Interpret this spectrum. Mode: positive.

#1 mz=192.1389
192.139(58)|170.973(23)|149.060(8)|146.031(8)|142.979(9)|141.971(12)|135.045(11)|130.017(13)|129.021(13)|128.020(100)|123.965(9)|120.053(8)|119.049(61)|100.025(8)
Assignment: Tentative composition C12H18NO+. Much of the strong signal is not assigned to this ion. RT = 8.7 min

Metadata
Acquired on: Q Exactive
Sample metadata: run type: blank
Dataset: IBD Stool Samples Metabolomics
Keywords: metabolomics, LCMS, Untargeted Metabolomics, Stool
